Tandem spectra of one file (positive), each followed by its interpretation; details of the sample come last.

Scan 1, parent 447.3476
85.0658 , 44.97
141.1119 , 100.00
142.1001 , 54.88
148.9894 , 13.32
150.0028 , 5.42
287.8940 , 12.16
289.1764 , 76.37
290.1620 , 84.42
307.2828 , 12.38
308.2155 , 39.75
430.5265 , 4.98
Tentative composition C28H47O4+. This scan alone may not settle the call. Some main peaks are unassigned, so the spectrum may be mixed. Eluted at 955 s.

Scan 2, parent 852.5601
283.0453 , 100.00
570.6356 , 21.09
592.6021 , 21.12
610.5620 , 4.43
Tentative composition C43H83NO13P+. This scan alone may not settle the call. Eluted at 956 s.
Peaks:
  592.6021 = C39H78NO2+
  283.0453 = C12H11O8+

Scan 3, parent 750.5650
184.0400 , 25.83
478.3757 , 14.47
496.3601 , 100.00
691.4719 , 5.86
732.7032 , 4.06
Tentative composition C40H81NO9P+. This scan alone may not settle the call. Eluted at 957 s.

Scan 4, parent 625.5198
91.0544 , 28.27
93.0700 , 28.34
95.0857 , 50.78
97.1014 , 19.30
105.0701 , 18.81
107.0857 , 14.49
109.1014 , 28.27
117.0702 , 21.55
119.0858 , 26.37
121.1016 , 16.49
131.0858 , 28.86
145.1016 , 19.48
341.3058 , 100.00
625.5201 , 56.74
Tentative composition C41H69O4+. Eluted at 959 s.
Peaks:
  625.5201 = C41H69O4+ (precursor)
  341.3058 = C21H41O3+
  145.1016 = C11H13+
  131.0858 = C10H11+
  121.1016 = C9H13+
  119.0858 = C9H11+
  117.0702 = C9H9+
  109.1014 = C8H13+
  107.0857 = C8H11+
  105.0701 = C8H9+
  97.1014 = C7H13+
  95.0857 = C7H11+
  93.0700 = C7H9+
  91.0544 = C7H7+

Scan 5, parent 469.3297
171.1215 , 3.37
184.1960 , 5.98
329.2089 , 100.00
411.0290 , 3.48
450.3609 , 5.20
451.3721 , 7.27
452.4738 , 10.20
Tentative composition C28H46NaO4+. Another ion of the same compound would help confirm this. Eluted at 961 s.
Peaks:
  329.2089 = C19H30NaO3+

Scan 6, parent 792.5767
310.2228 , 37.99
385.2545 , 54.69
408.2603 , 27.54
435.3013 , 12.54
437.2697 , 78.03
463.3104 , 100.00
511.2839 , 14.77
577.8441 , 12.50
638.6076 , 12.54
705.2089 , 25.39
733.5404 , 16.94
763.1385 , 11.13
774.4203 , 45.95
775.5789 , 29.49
Tentative composition C42H83NO10P+. This scan alone may not settle the call. Eluted at 961 s.

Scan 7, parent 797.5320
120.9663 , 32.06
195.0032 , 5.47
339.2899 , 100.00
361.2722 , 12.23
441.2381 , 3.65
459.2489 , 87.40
Tentative composition C42H79NaO10P+. Eluted at 961 s.
Peaks:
  459.2489 = C21H41NaO7P+
  361.2722 = C21H38NaO3+
  339.2899 = C21H39O3+
  195.0032 = C3H9NaO6P+

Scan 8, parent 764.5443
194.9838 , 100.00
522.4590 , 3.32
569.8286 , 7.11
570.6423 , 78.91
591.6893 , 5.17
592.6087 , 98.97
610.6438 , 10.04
Tentative composition C40H79NO10P+. This scan alone may not settle the call. Some main peaks are unassigned, so the spectrum may be mixed. Eluted at 973 s.

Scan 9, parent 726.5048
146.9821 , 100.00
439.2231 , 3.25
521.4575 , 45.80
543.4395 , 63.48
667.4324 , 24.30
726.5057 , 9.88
C38H74NNaO8P+; most likely C38H74NO8P as [M+Na]+. No structure assigned. Eluted at 983 s.
Peaks:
  726.5057 = C38H74NNaO8P+ (precursor)
  667.4324 = C35H65NaO8P+
  543.4395 = C33H60NaO4+
  521.4575 = C33H61O4+
  146.9821 = C2H5NaO4P+

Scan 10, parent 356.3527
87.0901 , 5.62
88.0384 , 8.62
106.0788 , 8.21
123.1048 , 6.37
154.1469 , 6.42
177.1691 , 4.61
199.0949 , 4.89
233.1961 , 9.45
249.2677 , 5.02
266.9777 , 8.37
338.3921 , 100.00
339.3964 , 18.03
Tentative composition C22H46NO2+. Some main peaks are unassigned, so the spectrum may be mixed. Eluted at 985 s.

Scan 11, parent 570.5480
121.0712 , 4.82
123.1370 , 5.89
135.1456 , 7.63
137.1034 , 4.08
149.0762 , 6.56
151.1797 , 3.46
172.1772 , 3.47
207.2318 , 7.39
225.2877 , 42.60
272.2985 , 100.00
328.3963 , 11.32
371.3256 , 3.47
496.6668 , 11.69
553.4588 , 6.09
Tentative composition C35H72NO4+. This scan alone may not settle the call. Some main peaks are unassigned, so the spectrum may be mixed. Eluted at 988 s.

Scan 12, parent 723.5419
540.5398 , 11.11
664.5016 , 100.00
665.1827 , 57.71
The ion is C39H77N2NaO6P+. This scan alone may not settle the call. Eluted at 990 s.

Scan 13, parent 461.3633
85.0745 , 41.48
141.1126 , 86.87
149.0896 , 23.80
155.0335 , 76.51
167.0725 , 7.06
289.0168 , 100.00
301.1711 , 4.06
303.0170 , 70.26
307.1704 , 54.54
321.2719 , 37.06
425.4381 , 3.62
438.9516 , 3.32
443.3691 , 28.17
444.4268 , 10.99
Tentative composition C29H49O4+. This scan alone may not settle the call. Some main peaks are unassigned, so the spectrum may be mixed. Eluted at 993 s.

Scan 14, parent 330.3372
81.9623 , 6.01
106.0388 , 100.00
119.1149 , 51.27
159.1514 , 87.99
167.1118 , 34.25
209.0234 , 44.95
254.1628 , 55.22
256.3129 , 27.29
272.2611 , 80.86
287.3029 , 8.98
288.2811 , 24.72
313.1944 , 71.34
Tentative composition C20H44NO2+. Some main peaks are unassigned, so the spectrum may be mixed. Eluted at 995 s.

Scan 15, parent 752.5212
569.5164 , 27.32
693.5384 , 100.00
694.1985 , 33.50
The ion is C40H76NNaO8P+. This scan alone may not settle the call. Some main peaks are unassigned, so the spectrum may be mixed. Eluted at 1001 s.

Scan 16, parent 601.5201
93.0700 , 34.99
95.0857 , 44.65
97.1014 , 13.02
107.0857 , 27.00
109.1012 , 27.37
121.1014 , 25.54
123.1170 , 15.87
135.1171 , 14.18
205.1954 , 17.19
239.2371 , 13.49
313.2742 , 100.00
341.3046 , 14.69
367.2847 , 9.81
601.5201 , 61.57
Tentative composition C39H69O4+. Eluted at 1002 s.
Peaks:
  601.5201 = C39H69O4+ (precursor)
  367.2847 = C22H39O4+
  341.3046 = C21H41O3+
  313.2742 = C19H37O3+
  239.2371 = C16H31O+
  205.1954 = C15H25+
  135.1171 = C10H15+
  123.1170 = C9H15+
  121.1014 = C9H13+
  109.1012 = C8H13+
  107.0857 = C8H11+
  97.1014 = C7H13+
  95.0857 = C7H11+
  93.0700 = C7H9+

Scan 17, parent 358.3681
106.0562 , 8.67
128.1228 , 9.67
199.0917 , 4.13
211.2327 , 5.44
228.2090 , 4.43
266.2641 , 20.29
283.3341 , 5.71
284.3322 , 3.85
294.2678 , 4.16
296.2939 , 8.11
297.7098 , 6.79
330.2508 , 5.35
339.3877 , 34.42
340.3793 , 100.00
The ion is C22H48NO2+. Some main peaks are unassigned, so the spectrum may be mixed. Eluted at 1009 s.

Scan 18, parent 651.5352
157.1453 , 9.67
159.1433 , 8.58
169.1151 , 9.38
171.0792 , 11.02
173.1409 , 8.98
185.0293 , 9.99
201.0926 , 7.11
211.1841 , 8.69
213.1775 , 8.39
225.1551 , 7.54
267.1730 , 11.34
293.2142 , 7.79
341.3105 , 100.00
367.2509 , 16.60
Tentative composition C43H71O4+. This scan alone may not settle the call. Some main peaks are unassigned, so the spectrum may be mixed. Eluted at 1009 s.

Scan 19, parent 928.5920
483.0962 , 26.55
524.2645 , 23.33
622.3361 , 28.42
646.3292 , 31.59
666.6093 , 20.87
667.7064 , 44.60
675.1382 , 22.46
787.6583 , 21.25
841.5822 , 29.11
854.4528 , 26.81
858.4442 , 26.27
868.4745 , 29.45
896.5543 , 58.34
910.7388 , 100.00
Tentative composition C49H87NO13P+. Eluted at 1011 s.

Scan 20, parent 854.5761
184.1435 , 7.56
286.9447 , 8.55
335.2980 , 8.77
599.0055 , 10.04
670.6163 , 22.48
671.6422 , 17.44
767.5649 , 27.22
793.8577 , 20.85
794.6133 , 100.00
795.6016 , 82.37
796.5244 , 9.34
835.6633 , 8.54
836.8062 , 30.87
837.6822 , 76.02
Tentative composition C43H85NO13P+. This scan alone may not settle the call. Eluted at 1014 s.

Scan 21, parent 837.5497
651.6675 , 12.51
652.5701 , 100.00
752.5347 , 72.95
Tentative composition C43H82O13P+. Another ion of the same compound would help confirm this. Eluted at 1016 s.

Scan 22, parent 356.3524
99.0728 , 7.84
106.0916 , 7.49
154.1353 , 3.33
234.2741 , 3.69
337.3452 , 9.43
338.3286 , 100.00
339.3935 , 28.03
Tentative composition C22H46NO2+. Some main peaks are unassigned, so the spectrum may be mixed. Eluted at 1022 s.

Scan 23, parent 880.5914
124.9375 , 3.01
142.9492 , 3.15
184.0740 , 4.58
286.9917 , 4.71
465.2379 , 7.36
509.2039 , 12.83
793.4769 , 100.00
Tentative composition C45H87NO13P+. This scan alone may not settle the call. Eluted at 1022 s.

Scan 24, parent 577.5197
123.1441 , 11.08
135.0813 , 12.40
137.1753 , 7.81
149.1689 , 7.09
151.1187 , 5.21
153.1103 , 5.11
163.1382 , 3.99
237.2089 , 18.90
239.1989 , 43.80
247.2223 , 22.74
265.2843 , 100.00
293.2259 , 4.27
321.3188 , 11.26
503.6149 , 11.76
Tentative composition C37H69O4+. This scan alone may not settle the call. Some main peaks are unassigned, so the spectrum may be mixed. Eluted at 1024 s.

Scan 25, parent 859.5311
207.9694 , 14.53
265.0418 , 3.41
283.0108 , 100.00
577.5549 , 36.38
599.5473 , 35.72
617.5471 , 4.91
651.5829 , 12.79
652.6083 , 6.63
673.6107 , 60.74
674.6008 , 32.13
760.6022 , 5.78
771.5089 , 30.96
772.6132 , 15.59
The ion is C43H81NaO13P+. This scan alone may not settle the call. Eluted at 1025 s.

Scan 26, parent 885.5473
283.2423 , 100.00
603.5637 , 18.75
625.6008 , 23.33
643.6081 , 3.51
Tentative composition C45H83NaO13P+. This scan alone may not settle the call. Eluted at 1026 s.
Peaks:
  283.2423 = C21H31+

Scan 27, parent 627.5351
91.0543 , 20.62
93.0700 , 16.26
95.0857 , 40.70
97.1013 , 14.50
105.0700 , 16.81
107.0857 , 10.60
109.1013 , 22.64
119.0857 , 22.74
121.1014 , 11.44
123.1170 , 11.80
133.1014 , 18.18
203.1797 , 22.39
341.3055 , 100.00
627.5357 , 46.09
Tentative composition C41H71O4+. Eluted at 1031 s.
Peaks:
  627.5357 = C41H71O4+ (precursor)
  341.3055 = C21H41O3+
  203.1797 = C15H23+
  133.1014 = C10H13+
  123.1170 = C9H15+
  121.1014 = C9H13+
  119.0857 = C9H11+
  109.1013 = C8H13+
  107.0857 = C8H11+
  105.0700 = C8H9+
  97.1013 = C7H13+
  95.0857 = C7H11+
  93.0700 = C7H9+
  91.0543 = C7H7+

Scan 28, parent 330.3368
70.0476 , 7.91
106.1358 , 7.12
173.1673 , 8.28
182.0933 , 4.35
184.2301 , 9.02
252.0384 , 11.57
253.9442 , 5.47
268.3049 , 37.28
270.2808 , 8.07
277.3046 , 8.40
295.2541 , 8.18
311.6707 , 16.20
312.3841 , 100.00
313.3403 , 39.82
Tentative composition C20H44NO2+. Some main peaks are unassigned, so the spectrum may be mixed. Eluted at 1032 s.

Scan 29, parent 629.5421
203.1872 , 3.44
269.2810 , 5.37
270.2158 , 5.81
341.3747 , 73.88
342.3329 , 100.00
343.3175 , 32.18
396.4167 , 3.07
Tentative composition C41H71O4+. What was isolated is the M+2 isotope of that ion. Eluted at 1039 s.

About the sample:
Organism: Homo sapiens
Acquired on: LTQ Orbitrap Velos
Study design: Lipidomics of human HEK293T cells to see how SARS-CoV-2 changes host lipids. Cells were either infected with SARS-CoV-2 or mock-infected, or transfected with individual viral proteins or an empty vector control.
Material: cells
Strain: HEK293T
Time: 48 h
Study: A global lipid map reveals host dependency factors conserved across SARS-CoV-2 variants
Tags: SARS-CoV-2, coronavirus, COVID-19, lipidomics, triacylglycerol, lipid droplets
